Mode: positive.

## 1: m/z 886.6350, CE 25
{"peak_list": [[86.097, 5.2, "C5H12N+"], [125.000, 2.6], [184.074, 100.0, "C5H15NO4P+"], [886.637, 5.5, "precursor"]]}
Identity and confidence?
C52H89NO8P+; most likely C52H88NO8P as [M+H]+. No structure assigned. Likely class: Glycerophospholipids. Confidence 0.88. tR 9.8 min.

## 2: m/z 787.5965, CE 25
{"peak_list": [[86.097, 5.6, "C5H12N+"], [125.000, 2.6], [184.074, 100.0, "C5H15NO4P+"], [185.077, 35.5], [186.078, 23.5, "C8H12NO4+"], [187.082, 2.9], [646.490, 3.8]]}
Annotation?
Best ion formula, uncertain: C43H84N2O8P+. Another ion of the same compound would help confirm this. Confidence 0.61. tR 9.7 min.

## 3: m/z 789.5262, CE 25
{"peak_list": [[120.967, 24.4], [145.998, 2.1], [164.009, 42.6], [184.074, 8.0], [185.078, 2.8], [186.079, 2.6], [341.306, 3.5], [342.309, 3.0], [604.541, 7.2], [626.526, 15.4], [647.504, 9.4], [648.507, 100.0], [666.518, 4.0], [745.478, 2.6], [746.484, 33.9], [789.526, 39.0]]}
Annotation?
Best ion formula, uncertain: C43H76NNaO8P+. Likely class: Glycerophospholipids. What was isolated is the M+1 isotope of that ion. Confidence 0.82. tR 9.8 min.

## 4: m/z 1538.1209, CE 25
{"peak_list": [[86.097, 4.8, "C5H12N+"], [146.982, 5.2, "C2H5NaO4P+"], [184.074, 100.0], [601.521, 3.4], [611.504, 5.1], [612.507, 4.4], [735.497, 3.8], [736.498, 3.7], [794.571, 8.5], [795.574, 9.1], [796.589, 21.1]]}
Best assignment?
Lipid PC 34:2 (C42H80NO8P, [2M+Na]+); chains and positions are not fixed. Another ion of the same compound would help confirm this. Confidence 0.92. tR 9.7 min.

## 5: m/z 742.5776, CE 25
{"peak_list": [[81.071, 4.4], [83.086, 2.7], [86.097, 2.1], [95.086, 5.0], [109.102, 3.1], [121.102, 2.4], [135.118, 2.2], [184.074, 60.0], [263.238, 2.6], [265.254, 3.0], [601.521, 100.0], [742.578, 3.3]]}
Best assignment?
Best ion formula, uncertain: C42H81NO7P+. The spectrum may be mixed. tR 9.8 min.

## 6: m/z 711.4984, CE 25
{"peak_list": [[79.053, 3.2], [79.059, 0.8], [177.866, 1.2], [177.886, 0.5], [327.230, 1.2], [351.231, 3.7, "C22H32NaO2+"], [361.275, 1.1, "C21H38NaO3+"], [383.256, 3.6], [385.273, 1.5, "C23H38NaO3+"], [407.257, 4.2, "C25H36NaO3+"], [711.498, 100.0, "precursor"]]}
What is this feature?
C45H68NaO5+; most likely C45H68O5 as [M+Na]+. No structure assigned. Confidence 0.74. tR 9.7 min.

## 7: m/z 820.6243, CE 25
{"peak_list": [[86.097, 5.5, "C5H12N+"], [125.000, 2.3], [146.982, 2.3], [184.074, 100.0, "C5H15NO4P+"], [637.519, 2.9], [761.516, 2.1], [820.615, 6.2]]}
Best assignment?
C48H87NO7P+; most likely C48H86NO7P as [M+H]+. No structure assigned. Likely class: Glycerophospholipids. Confidence 0.90. tR 9.8 min.

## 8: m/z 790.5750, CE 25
{"peak_list": [[85.102, 5.9, "C6H13+"], [86.097, 17.3, "C5H12N+"], [120.967, 2.5], [146.982, 22.1, "C2H5NaO4P+"], [164.009, 4.8, "C2H8NNaO4P+"], [184.074, 2.7], [585.527, 11.9], [607.509, 41.1], [649.517, 22.4], [731.501, 100.0, "C41H73NaO7P+ loss of C3H9N"], [747.487, 3.1], [790.574, 41.6, "precursor"]]}
What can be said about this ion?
Best ion formula, uncertain: C44H82NNaO7P+. Likely class: Glycerophospholipids. Confidence 0.63. tR 9.8 min.

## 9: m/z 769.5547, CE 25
{"peak_list": [[86.097, 4.2, "C5H12N+"], [125.000, 2.4], [184.074, 100.0, "C5H15NO4P+"], [185.077, 12.1], [628.537, 5.6, "C40H70NO4+"]]}
What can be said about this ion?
Best ion formula, uncertain: C42H78N2O8P+. Likely class: Glycerophospholipids. Confidence 0.72. The spectrum may be mixed. tR 9.8 min.

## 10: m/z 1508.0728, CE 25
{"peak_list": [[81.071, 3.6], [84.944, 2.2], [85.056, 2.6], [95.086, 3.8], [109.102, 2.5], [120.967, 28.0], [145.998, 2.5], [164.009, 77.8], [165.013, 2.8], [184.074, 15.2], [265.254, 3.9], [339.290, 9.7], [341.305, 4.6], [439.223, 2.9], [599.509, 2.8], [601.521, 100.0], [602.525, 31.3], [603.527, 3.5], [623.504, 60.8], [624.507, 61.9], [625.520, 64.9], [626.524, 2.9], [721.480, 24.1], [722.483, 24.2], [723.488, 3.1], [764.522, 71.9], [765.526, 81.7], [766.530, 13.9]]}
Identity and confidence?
Best ion formula, uncertain: C84H153N2O16P2+. Another ion of the same compound would help confirm this. Much of the strong signal is not assigned to this ion. tR 9.7 min.

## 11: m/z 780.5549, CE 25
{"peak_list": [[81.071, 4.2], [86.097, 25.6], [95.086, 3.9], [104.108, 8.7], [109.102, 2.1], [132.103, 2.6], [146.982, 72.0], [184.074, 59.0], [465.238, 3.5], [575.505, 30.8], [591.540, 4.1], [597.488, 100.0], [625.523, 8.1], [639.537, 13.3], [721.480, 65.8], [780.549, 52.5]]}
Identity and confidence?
Precursor loses C2H8NO4P to 639.537. By mass alone: 104.108 C5H14NO+, 86.097 C5H12N+. tR 9.8 min.

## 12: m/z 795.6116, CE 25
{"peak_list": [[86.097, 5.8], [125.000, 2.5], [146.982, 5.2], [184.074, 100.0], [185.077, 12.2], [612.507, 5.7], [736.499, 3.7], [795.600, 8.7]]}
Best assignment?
Probably PC O-38:5, C46H84NO7P, as [M+H]+. What was isolated is the M+1 isotope of that ion. Confidence 0.90. tR 9.7 min.

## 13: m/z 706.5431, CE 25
{"peak_list": [[79.055, 21.5, "C6H7+"], [81.071, 25.9, "C6H9+"], [91.055, 33.0, "C7H7+"], [93.071, 27.2, "C7H9+"], [95.086, 26.7, "C7H11+"], [105.071, 24.2, "C8H9+"], [107.086, 18.3, "C8H11+"], [109.102, 13.5, "C8H13+"], [117.071, 15.7, "C9H9+"], [119.086, 30.7, "C9H11+"], [121.102, 21.9, "C9H13+"], [129.055, 11.7, "C6H9O3+"], [131.086, 22.8, "C10H11+"], [133.102, 28.3, "C10H13+"], [145.102, 15.9, "C11H13+"], [147.117, 14.9, "C11H15+"], [157.102, 16.1, "C12H13+"], [159.117, 13.8, "C12H15+"], [161.133, 11.8, "C12H17+"], [171.117, 18.4, "C13H15+"], [184.074, 11.8, "C9H12O4+•"], [185.133, 12.4, "C14H17+"], [203.180, 31.0], [269.227, 23.2], [287.238, 11.7], [293.227, 10.7], [361.274, 69.5], [385.275, 100.0]]}
Which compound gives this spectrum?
Ion formula C45H72NO5+; adduct and structure open. Likely class: Glycerolipids. Confidence 0.99. tR 9.7 min.

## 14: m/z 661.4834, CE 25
{"peak_list": [[311.259, 4.0], [333.242, 0.8, "C19H34NaO3+"], [351.231, 6.3], [385.276, 0.6, "C25H37O3+"], [407.257, 2.6, "C25H36NaO3+"], [661.482, 100.0, "precursor"]]}
Annotation?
Ion formula C41H66NaO5+; adduct and structure open. Likely class: Glycerolipids. Another ion of the same compound would help confirm this. Confidence 0.93. tR 9.8 min.

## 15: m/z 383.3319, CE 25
{"peak_list": [[81.071, 3.2, "C6H9+"], [95.086, 1.1, "C7H11+"], [107.050, 0.6, "C7H7O+"], [109.102, 0.7, "C8H13+"], [135.118, 0.6, "C10H15+"], [157.102, 0.7, "C12H13+"], [163.149, 0.5, "C12H19+"], [247.243, 1.3, "C18H31+"], [365.321, 1.2], [383.332, 100.0, "precursor"]]}
Identity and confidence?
Tentatively 3,5-cholestadien-7-one, CC(C)CCCC(C)C1CCC2C3C(=O)C=C4C=CCCC4(C)C3CCC12C (C27H42O, [M+H]+). Likely class: Steroids and steroid derivatives. Confidence 0.51. tR 9.8 min.
Candidates, with the chance of each: 3,5-cholestadien-7-one, CC(C)CCCC(C)C1CCC2C3C(=O)C=C4C=CCCC4(C)C3CCC12C as [M+H]+ (0.51); CC(C)CCCC(C)C1CCC2C3=CC=C4CC(=O)CCC4(C)C3CCC21C as [M+H]+ (0.13); 7-Oxocholesterol, CC(C)CCCC(C)C1CCC2C3C(=O)C=C4CC(O)CCC4(C)C3CCC12C as [M+H-H2O]+ (0.04); CC(C)CCCC(C)C1CCC2C3C(C=O)=C4C=CCCC4(C)C3CCC12C as [M+H]+ (0.04); other (0.28)

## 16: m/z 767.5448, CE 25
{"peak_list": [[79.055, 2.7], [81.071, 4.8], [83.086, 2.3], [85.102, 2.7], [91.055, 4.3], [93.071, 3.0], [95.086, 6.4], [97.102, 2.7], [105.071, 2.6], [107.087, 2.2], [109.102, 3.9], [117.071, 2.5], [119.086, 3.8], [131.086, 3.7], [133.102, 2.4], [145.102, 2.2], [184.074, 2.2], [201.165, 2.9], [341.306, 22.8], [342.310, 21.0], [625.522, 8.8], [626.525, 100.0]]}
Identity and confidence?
Best ion formula, uncertain: C43H77NO8P+. Likely class: Glycerophospholipids. What was isolated is the M+1 isotope of that ion. Confidence 0.85. tR 9.8 min.

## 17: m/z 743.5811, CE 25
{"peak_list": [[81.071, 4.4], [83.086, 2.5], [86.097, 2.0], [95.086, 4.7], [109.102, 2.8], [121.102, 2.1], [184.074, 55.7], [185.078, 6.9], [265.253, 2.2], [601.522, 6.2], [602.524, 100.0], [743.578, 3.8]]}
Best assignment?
Probably PC O-34:3, C42H80NO7P, as [M+H]+. What was isolated is the M+1 isotope of that ion. Confidence 0.82. The spectrum may be mixed. tR 9.8 min.

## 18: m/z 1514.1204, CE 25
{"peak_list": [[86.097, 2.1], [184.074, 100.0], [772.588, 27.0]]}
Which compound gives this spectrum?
Lipid PC 33:1 (C41H80NO8P, [2M+Na]+); chains and positions are not fixed. Another ion of the same compound would help confirm this. Confidence 0.91. tR 9.7 min.

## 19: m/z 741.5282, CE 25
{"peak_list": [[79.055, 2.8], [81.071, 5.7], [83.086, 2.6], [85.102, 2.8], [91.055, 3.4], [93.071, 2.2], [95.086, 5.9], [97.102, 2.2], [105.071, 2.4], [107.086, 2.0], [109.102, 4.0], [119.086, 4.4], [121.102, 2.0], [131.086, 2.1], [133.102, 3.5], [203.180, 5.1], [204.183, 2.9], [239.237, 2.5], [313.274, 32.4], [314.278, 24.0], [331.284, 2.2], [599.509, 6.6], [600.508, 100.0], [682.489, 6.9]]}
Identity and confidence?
Ion formula C41H75NO8P+; adduct and structure open. Likely class: Glycerophospholipids. What was isolated is the M+1 isotope of that ion. Confidence 0.96. tR 9.7 min.

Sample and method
Instrument: Thermo Q Exactive Plus Orbitrap
Study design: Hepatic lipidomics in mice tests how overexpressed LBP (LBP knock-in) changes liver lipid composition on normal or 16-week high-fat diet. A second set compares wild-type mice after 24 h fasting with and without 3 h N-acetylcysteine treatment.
Method: positive mode, reversed phase C18
Run type: pooled QC
Run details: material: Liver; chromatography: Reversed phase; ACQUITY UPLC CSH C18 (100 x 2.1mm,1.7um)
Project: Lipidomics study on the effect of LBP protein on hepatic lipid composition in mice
